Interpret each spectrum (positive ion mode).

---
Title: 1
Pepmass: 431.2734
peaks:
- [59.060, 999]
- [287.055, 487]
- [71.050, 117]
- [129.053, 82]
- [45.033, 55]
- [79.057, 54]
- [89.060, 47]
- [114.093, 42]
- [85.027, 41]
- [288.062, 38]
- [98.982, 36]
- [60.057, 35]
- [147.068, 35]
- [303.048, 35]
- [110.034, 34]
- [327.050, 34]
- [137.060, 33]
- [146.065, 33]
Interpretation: By mass alone: 71.050 C4H7O+, 59.060 C2H7N2+, 45.033 C2H5O+. RT = 2.6 min

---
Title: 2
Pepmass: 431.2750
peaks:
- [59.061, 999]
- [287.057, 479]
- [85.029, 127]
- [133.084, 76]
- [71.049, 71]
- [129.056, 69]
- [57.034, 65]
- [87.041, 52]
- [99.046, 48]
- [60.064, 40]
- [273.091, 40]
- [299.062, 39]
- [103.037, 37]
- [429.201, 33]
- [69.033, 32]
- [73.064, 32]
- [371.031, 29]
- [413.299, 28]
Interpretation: By mass alone: 85.029 C4H5O2+, 59.061 C2H7N2+, 57.034 C3H5O+. RT = 2.6 min

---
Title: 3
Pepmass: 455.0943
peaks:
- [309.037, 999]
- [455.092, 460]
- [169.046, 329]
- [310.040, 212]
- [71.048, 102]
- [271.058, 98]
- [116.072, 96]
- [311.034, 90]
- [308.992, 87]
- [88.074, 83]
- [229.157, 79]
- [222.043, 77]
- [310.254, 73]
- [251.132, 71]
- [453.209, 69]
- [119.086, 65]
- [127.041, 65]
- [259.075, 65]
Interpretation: Ion formula probably C21H20NaO10+. RT = 2.6 min.
Peaks: 455.092 C21H20NaO10+ precursor; 309.037 C15H10NaO6+; 259.075 C18H11O2+; 169.046 C6H10NaO4+; 119.086 C9H11+; 71.048 C4H7O+

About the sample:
Sample origin: Nepenthes x ventrata
Instrument: Bruker Daltonics maXis series
Preparation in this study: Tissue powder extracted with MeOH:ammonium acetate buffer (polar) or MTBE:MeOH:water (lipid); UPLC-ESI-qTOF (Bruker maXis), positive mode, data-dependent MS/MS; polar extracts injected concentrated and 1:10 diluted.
Sample: extract: non-polar (MTBE); time: 72 h; method: diluted 1:10 injection, positive mode; treatment: untreated (no prey); material: leaf blade
Project: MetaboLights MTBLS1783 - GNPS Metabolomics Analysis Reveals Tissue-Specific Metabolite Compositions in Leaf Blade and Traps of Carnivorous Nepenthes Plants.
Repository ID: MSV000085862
